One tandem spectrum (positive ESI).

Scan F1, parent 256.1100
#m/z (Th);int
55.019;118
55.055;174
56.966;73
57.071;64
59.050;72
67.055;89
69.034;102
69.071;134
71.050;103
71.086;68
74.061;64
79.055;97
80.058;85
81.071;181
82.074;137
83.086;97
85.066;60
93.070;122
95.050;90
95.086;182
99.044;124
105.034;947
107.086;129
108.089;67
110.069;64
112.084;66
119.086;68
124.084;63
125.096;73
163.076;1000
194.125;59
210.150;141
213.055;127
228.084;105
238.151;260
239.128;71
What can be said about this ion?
Best ion formula, uncertain: C13H19ClNO2+. This spectrum alone may not be enough to confirm it. Elutes at 4.5 min.
Peaks:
  55.019 C3H3O+
  55.055 C4H7+
  57.071 C4H9+ (loss of C9H10ClNO2)
  59.050 C3H7O+ (loss of C10H12ClNO)
  67.055 C5H7+ (loss of C8H12ClNO2)
  69.034 C4H5O+ (loss of C9H14ClNO)
  69.071 C5H9+ (loss of C8H10ClNO2)
  71.050 C4H7O+ (loss of C9H12ClNO)
  71.086 C5H11+ (loss of C8H8ClNO2)
  74.061 C3H8NO+ (loss of C10H11ClO)
  79.055 C6H7+ (loss of C7H12ClNO2)
  81.071 C6H9+ (loss of C7H10ClNO2)
  83.086 C6H11+ (loss of C7H8ClNO2)
  85.066 C5H9O+ (loss of C8H10ClNO)
  93.070 C7H9+ (loss of C6H10ClNO2)
  95.050 C6H7O+ (loss of C7H12ClNO)
  95.086 C7H11+ (loss of C6H8ClNO2)
  99.044 C5H7O2+ (loss of C8H12ClN)
  105.034 C7H5O+ (loss of C6H14ClNO)
  107.086 C8H11+ (loss of C5H8ClNO2)
  119.086 C9H11+ (loss of C4H8ClNO2)
  125.096 C8H13O+ (loss of C5H6ClNO)
  163.076 C10H11O2+ (loss of C3H8ClN)
  213.055 C10H12ClNO2+•
Ranked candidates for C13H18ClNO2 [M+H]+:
  Radafaxine, CC1NC(C)(C)COC1(O)c1cccc(Cl)c1: 0.12
  hydroxybupropion, CC(NC(C)(C)CO)C(=O)c1cccc(Cl)c1: 0.03
  none of these: 0.85

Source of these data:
Source given for the study: chemicals
Acquired on: Q Exactive Plus
Study design: Swab recovery of four drug and metabolite standards (carnitine, cyclobenzaprine, hydroxybupropion, phenylacetyl-L-glutamine) spiked onto metal, bench, glass and floor surfaces. Recovery is tested across spiking concentration and time before swabbing.
Sample metadata: setting: Floor surface; dose: 10 uM; time: 10080 min; material: phenylacetyl L-glutamine
Data set: Swabbing Project Massive Documents data
Tags: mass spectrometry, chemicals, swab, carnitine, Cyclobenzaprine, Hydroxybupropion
